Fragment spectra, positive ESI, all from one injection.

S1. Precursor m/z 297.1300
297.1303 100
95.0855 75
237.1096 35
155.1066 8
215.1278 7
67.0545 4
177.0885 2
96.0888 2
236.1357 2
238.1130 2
C13H22NaO6+; most likely C13H22O6 as [M+Na]+. No structure assigned. Estimated probability 0.87. Retention 4.5 min.
Annotated peaks: 67.0545 = C5H7+; 95.0855 = C7H11+; 155.1066 = C9H15O2+; 215.1278 = C11H19O4+ (C2H3NaO2 lost); 237.1096 = C11H18NaO4+ (C2H4O2 lost); 297.1303 = precursor
Candidates for C13H22O6 [M+Na]+, with the chance of each: (3,5-diacetyloxy-2,4-dimethylpentyl) acetate, CC(=O)OCC(C)C(OC(C)=O)C(C)COC(C)=O 5%; 2,2-bis(acetyloxymethyl)pentyl acetate, CCCC(COC(C)=O)(COC(C)=O)COC(C)=O 5%; 4,7-diacetyloxyheptyl acetate, CC(=O)OCCCC(CCCOC(C)=O)OC(C)=O 4%; not listed 86%

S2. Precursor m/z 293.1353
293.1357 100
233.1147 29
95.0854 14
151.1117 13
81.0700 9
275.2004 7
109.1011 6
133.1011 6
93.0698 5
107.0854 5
Losses from the precursor: C2H4O2 to 233.1147. Fragments with one fitting formula: 151.1117 C10H15O+, 109.1011 C8H13+, 107.0854 C8H11+, 95.0854 C7H11+, 93.0698 C7H9+, 81.0700 C6H9+. No confident formula. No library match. Retention 4.3 min.

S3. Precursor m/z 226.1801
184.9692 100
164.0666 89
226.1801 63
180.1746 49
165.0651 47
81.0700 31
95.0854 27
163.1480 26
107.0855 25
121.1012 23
Composition C13H24NO2+; not identified further. This scan alone may not settle the call. Estimated probability 0.95. Retention 4.4 min.
Annotated peaks: 81.0700 = C6H9+; 95.0854 = C7H11+; 107.0855 = C8H11+; 163.1480 = C12H19+ (CH5NO2 lost); 180.1746 = C12H22N+ (CH2O2 lost); 226.1801 = precursor

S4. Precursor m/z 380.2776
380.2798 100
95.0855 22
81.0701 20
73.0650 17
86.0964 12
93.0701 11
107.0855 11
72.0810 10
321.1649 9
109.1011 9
Ion formula probably C22H38NO4+. Estimated probability 0.57. Retention 4.5 min.
Annotated peaks: 72.0810 = C4H10N+; 73.0650 = C4H9O+; 81.0701 = C6H9+; 86.0964 = C5H12N+; 93.0701 = C7H9+; 95.0855 = C7H11+; 107.0855 = C8H11+; 109.1011 = C8H13+; 380.2798 = precursor

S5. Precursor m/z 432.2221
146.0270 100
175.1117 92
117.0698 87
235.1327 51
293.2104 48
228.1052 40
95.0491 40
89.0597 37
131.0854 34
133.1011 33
C20H34NO9+; most likely C20H30O9 as [M+NH4]+. No structure assigned. Likely class: Carboxylic acids and derivatives. This scan alone may not settle the call. Estimated probability 0.92. Retention 4.4 min.
Annotated peaks: 89.0597 = C4H9O2+; 95.0491 = C6H7O+; 117.0698 = C9H9+; 131.0854 = C10H11+; 175.1117 = C12H15O+; 235.1327 = C14H19O3+; 293.2104 = C18H29O3+

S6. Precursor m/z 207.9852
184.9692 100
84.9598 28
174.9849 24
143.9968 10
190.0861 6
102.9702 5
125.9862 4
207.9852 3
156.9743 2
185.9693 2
Reads as inorganic or metal-containing ion. Estimated probability 0.80. Retention 4.2 min.

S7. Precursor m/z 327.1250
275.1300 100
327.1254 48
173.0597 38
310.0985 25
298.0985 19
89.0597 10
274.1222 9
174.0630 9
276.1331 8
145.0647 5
Composition C19H20ClN2O+; not identified further. Retention 4.2 min.

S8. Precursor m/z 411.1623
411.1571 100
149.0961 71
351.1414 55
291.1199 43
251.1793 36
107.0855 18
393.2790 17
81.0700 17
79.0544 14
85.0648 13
Losses from the precursor: C2H4O2 to 351.1414. Fragments with one fitting formula: 149.0961 C10H13O+, 107.0855 C8H11+, 85.0648 C5H9O+, 81.0700 C6H9+, 79.0544 C6H7+. Formula candidates: C24H27O4S+ (score 0.16, explains 90%); C18H28NaO9+ (score 0.15, explains 87%). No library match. Retention 4.2 min.

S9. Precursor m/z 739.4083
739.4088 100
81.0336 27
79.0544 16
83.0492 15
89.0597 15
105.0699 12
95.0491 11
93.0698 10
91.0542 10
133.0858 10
C33H64NaO16+; most likely C33H64O16 as [M+Na]+. No structure assigned. This ion alone may not settle the call. Estimated probability 0.76. Retention 4.2 min.
Annotated peaks: 79.0544 = C6H7+; 81.0336 = C5H5O+; 83.0492 = C5H7O+; 89.0597 = C4H9O2+; 91.0542 = C7H7+; 93.0698 = C7H9+; 95.0491 = C6H7O+; 105.0699 = C8H9+; 739.4088 = precursor

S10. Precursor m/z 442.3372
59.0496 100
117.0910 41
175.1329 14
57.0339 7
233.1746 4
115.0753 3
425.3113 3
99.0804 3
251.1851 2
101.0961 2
[M+NH4]+ of C21H44O8, probably PPG (7), CC(O)COC(C)COC(C)COC(C)COC(C)COC(C)COC(C)CO. Likely class: Organooxygen compounds. Estimated probability 0.86. Retention 4.2 min.
Annotated peaks: 57.0339 = C3H5O+; 59.0496 = C3H7O+; 117.0910 = C6H13O2+; 175.1329 = C9H19O3+
Candidates for C21H44O8 [M+NH4]+, with the chance of each: PPG (7), CC(O)COC(C)COC(C)COC(C)COC(C)COC(C)COC(C)CO 86%; CC(O)COCC(C)OCC(C)OCC(C)OCC(C)OCC(C)OCC(C)O 3%; not listed 11%

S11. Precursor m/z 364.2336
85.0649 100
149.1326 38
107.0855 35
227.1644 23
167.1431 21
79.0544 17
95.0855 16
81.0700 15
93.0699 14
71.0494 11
Ion formula probably C17H34NO7+. Estimated probability 0.63. Retention 4.5 min.
Annotated peaks: 71.0494 = C4H7O+; 79.0544 = C6H7+; 81.0700 = C6H9+; 85.0649 = C5H9O+; 93.0699 = C7H9+; 95.0855 = C7H11+; 107.0855 = C8H11+; 149.1326 = C11H17+; 167.1431 = C11H19O+; 227.1644 = C13H23O3+

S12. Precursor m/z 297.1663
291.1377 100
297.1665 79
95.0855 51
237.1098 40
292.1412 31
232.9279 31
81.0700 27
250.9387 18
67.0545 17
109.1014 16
C14H26NaO5+; most likely C14H26O5 as [M+Na]+. No structure assigned. This scan alone may not settle the call. Estimated probability 0.75. Retention 4.4 min.
Annotated peaks: 67.0545 = C5H7+; 81.0700 = C6H9+; 95.0855 = C7H11+; 109.1014 = C8H13+; 237.1098 = C11H18NaO4+ (C3H8O lost); 297.1665 = precursor

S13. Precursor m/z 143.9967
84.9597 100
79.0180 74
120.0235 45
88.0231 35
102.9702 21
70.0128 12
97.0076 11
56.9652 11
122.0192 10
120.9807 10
Reads as inorganic or metal-containing ion. This scan alone may not settle the call. Estimated probability 0.78. Retention 4.3 min.

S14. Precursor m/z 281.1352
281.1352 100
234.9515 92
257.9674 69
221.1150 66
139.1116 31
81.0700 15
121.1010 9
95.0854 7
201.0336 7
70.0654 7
Reads as metal adduct ion. Estimated probability 0.56. Retention 4.2 min.

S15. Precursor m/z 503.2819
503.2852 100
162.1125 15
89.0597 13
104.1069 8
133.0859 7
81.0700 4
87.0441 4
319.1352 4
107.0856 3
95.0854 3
Ion formula probably C23H44NaO10+. This ion alone may not settle the call. Estimated probability 0.68. Retention 4.3 min.
Annotated peaks: 81.0700 = C6H9+; 87.0441 = C4H7O2+; 89.0597 = C4H9O2+; 95.0854 = C7H11+; 107.0856 = C8H11+; 319.1352 = C12H24NaO8+; 503.2852 = precursor

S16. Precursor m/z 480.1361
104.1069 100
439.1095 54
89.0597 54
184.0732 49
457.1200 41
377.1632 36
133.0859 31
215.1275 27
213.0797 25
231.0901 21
Fragments with one fitting formula: 104.1069 C5H14NO+, 89.0597 C4H9O2+. Commonly read as 104.1069 (choline), 89.0597 (polyethylene glycol unit), though other structures fit. No confident formula. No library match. Retention 4.4 min.

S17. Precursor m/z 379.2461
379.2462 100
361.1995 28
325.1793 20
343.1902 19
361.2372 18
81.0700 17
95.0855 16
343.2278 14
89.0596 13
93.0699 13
Losses from the precursor: H2O to 361.2372. Fragments with one fitting formula: 95.0855 C7H11+, 93.0699 C7H9+, 89.0596 C4H9O2+, 81.0700 C6H9+. Commonly read as 89.0596 (polyethylene glycol unit), though other structures fit. No confident formula. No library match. Retention 4.3 min.

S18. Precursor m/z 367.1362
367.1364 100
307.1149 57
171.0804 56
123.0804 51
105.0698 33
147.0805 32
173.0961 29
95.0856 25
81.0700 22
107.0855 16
Losses from the precursor: C2H4O2 to 307.1149. Fragments with one fitting formula: 123.0804 C8H11O+, 107.0855 C8H11+, 105.0698 C8H9+, 95.0856 C7H11+, 81.0700 C6H9+. No confident formula. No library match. Retention 4.4 min.

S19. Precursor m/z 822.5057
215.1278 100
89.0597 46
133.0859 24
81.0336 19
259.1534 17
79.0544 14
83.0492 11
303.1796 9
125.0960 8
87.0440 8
C37H76NO18+; most likely C37H72O18 as [M+NH4]+. No structure assigned. This scan alone may not settle the call. Estimated probability 0.85. Retention 4.3 min.
Annotated peaks: 79.0544 = C6H7+; 81.0336 = C5H5O+; 83.0492 = C5H7O+; 87.0440 = C4H7O2+; 89.0597 = C4H9O2+; 125.0960 = C8H13O+; 215.1278 = C11H19O4+; 259.1534 = C13H23O5+; 303.1796 = C15H27O6+
Candidates for C37H72O18 [M+NH4]+, with the chance of each: O=C(O)CCCCCCCC(=O)OCCOCCOCCOCCOCCOCCOCCOCCOCCOCCOCCOCCOCCOCCO (in silico) 14%; not listed 86%

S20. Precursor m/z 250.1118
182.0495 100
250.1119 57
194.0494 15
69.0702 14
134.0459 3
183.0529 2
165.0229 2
Tentatively N-(3-methylbut-2-enyl)-2-methylsulfanyl-7H-purin-6-amine, CSc1nc(NCC=C(C)C)c2[nH]cnc2n1 (C11H15N5S, [M+H]+). Estimated probability 0.62. Retention 4.3 min.
Annotated peaks: 69.0702 = C5H9+; 182.0495 = C6H8N5S+ (C5H8 lost); 194.0494 = C7H8N5S+ (C4H8 lost); 250.1119 = precursor
Candidates for C11H15N5S [M+H]+, with the chance of each: N-(3-methylbut-2-enyl)-2-methylsulfanyl-7H-purin-6-amine, CSc1nc(NCC=C(C)C)c2[nH]cnc2n1 62%; not listed 38%

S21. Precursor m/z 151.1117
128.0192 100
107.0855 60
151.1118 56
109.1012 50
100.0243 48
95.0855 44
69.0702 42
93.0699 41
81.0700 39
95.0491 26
Composition C10H15O+; not identified further. Estimated probability 1.00. Retention 4.4 min.
Annotated peaks: 69.0702 = C5H9+ (C5H6O lost); 81.0700 = C6H9+ (C4H6O lost); 93.0699 = C7H9+ (C3H6O lost); 95.0491 = C6H7O+ (C4H8 lost); 95.0855 = C7H11+ (C3H4O lost); 107.0855 = C8H11+ (C2H4O lost); 109.1012 = C8H13+ (C2H2O lost); 151.1118 = precursor

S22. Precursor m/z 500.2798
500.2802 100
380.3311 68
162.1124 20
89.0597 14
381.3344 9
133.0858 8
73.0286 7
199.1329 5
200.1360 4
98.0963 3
Ion formula probably C27H43NNaO4S+. This ion alone may not settle the call. Retention 4.2 min.

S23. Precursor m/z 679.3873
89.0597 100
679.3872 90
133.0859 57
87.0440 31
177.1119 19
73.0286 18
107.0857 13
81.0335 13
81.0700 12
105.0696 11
Ion formula probably C31H60NaO14+. This ion alone may not settle the call. Estimated probability 0.70. Retention 4.5 min.
Annotated peaks: 73.0286 = C3H5O2+; 81.0335 = C5H5O+; 81.0700 = C6H9+; 87.0440 = C4H7O2+; 89.0597 = C4H9O2+; 105.0696 = C8H9+; 107.0857 = C8H11+; 177.1119 = C8H17O4+; 679.3872 = precursor

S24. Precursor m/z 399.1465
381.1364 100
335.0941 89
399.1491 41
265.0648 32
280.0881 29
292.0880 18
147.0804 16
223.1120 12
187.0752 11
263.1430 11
C22H24ClN2O3+; most likely C22H23ClN2O3 as [M+H]+. No structure assigned. Likely class: Benzazepines. Estimated probability 0.82. Retention 4.2 min.
Annotated peaks: 147.0804 = C10H11O+; 187.0752 = C12H11O2+; 223.1120 = C16H15O+; 263.1430 = C19H19O+; 265.0648 = C17H12ClN+•; 280.0881 = C18H15ClN+; 292.0880 = C19H15ClN+; 335.0941 = C20H16ClN2O+ (C2H8O2 lost); 381.1364 = C22H22ClN2O2+ (H2O lost); 399.1491 = precursor
Candidates for C22H23ClN2O3 [M+H]+, with the chance of each: CCOC(=O)N1CCC(C2(O)c3ccc(Cl)cc3C=Cc3cccnc32)CC1 (in silico) 5%; CCOC(=O)N1CCC(O)(C2c3ccc(Cl)cc3C=Cc3cccnc32)CC1 (in silico) 5%; CCOC(=O)N1CCC(=C2c3ccc(Cl)cc3C(O)Cc3cccnc32)CC1 4%; CCOC(=O)N1CC=C(C2c3ccc(Cl)cc3C(O)Cc3cccnc32)CC1 (in silico) 3%; not listed 83%

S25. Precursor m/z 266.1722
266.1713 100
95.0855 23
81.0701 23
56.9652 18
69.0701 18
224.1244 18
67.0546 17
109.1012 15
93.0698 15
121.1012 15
Losses from the precursor: C3H6 to 224.1244. Fragments with one fitting formula: 109.1012 C8H13+, 95.0855 C7H11+, 81.0701 C6H9+, 69.0701 C5H9+, 67.0546 C5H7+. No confident formula. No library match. Retention 4.4 min.

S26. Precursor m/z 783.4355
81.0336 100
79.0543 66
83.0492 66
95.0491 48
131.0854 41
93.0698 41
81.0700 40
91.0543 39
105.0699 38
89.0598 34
Ion formula probably C35H68NaO17+. This ion alone may not settle the call. Estimated probability 0.61. Retention 4.3 min.
Annotated peaks: 79.0543 = C6H7+; 81.0336 = C5H5O+; 81.0700 = C6H9+; 83.0492 = C5H7O+; 89.0598 = C4H9O2+; 91.0543 = C7H7+; 93.0698 = C7H9+; 95.0491 = C6H7O+; 105.0699 = C8H9+; 131.0854 = C10H11+

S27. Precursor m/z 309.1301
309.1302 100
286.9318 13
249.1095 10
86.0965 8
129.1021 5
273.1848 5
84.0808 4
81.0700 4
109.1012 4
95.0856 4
Losses from the precursor: C2H4O2 to 249.1095. Fragments with one fitting formula: 129.1021 C6H13N2O+, 109.1012 C8H13+, 95.0856 C7H11+, 86.0965 C5H12N+, 84.0808 C5H10N+, 81.0700 C6H9+. Commonly read as 86.0965 (leucine or isoleucine immonium), 84.0808 (lysine or pipecolate immonium), though other structures fit. No confident formula. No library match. Retention 4.3 min.

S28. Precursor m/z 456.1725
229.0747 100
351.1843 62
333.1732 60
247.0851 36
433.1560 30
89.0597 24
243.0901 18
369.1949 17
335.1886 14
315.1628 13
Fragments with one fitting formula: 89.0597 C4H9O2+. Commonly read as 89.0597 (polyethylene glycol unit), though other structures fit. Formula candidates: C18H34NO8S2+ (score 0.19, explains 90%). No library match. Retention 4.4 min.

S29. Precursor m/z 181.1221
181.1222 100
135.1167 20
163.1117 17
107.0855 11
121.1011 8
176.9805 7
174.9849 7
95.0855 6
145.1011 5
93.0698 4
[M+H]+ of C11H16O2, probably Dihydroactinidiolide, CC1(C)CCCC2(C)OC(=O)C=C12. Likely class: Benzofurans. Estimated probability 0.80. Retention 4.3 min.
Annotated peaks: 93.0698 = C7H9+ (C4H8O2 lost); 95.0855 = C7H11+ (C4H6O2 lost); 107.0855 = C8H11+ (C3H6O2 lost); 135.1167 = C10H15+ (CH2O2 lost); 145.1011 = C11H13+ (2 H2O lost); 163.1117 = C11H15O+ (H2O lost); 181.1222 = precursor
Candidates for C11H16O2 [M+H]+, with the chance of each: Dihydroactinidiolide, CC1(C)CCCC2(C)OC(=O)C=C12 80%; not listed 20%

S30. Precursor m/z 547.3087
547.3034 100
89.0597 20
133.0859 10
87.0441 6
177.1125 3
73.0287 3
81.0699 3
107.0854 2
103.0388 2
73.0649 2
Fragments with one fitting formula: 107.0854 C8H11+, 103.0388 C4H7O3+, 89.0597 C4H9O2+, 87.0441 C4H7O2+, 81.0699 C6H9+, 73.0649 C4H9O+, 73.0287 C3H5O2+. Commonly read as 89.0597 (polyethylene glycol unit), though other structures fit. No confident formula. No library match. Retention 4.3 min.

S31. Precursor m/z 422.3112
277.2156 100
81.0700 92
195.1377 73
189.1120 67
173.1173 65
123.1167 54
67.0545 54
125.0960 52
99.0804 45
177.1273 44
Likely the lipid MG 18:1;O3 (C21H40O7, [M+NH4]+). Estimated probability 0.84. Retention 4.3 min.
Annotated peaks: 67.0545 = C5H7+; 81.0700 = C6H9+; 99.0804 = C6H11O+; 123.1167 = C9H15+; 125.0960 = C8H13O+; 173.1173 = C9H17O3+; 177.1273 = C12H17O+; 189.1120 = C9H17O4+; 195.1377 = C12H19O2+; 277.2156 = C18H29O2+

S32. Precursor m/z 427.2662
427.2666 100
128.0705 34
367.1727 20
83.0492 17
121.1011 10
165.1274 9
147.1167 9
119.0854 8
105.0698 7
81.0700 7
Composition C21H40NaO7+; not identified further. Likely class: Fatty Acyls. This ion alone may not settle the call. Estimated probability 0.93. Retention 4.4 min.
Annotated peaks: 81.0700 = C6H9+; 83.0492 = C5H7O+; 105.0698 = C8H9+; 119.0854 = C9H11+; 147.1167 = C11H15+; 165.1274 = C11H17O+; 427.2666 = precursor

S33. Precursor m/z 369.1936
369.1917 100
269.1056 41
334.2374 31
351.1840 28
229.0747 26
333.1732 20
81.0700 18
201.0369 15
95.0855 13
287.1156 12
Losses from the precursor: H2O to 351.1840, 2 H2O to 333.1732. Fragments with one fitting formula: 95.0855 C7H11+, 81.0700 C6H9+. No confident formula. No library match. Retention 4.4 min.

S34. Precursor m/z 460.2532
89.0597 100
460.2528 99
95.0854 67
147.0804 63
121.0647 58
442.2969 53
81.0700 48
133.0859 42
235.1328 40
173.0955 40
Ion formula probably C22H38NO9+. This scan alone may not settle the call. Estimated probability 0.81. Retention 4.5 min.
Annotated peaks: 81.0700 = C6H9+; 89.0597 = C4H9O2+; 95.0854 = C7H11+; 121.0647 = C8H9O+; 147.0804 = C10H11O+; 173.0955 = C12H13O+; 235.1328 = C14H19O3+; 460.2528 = precursor

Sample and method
Organism: Homo sapiens
Instrument: Q Exactive
Study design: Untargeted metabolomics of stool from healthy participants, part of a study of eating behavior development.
Extract: ethanol-water (9:1)
Method: C18 RP-UHPLC, Q Exactive, positive mode
Clinical group: healthy
Material: stool
Project: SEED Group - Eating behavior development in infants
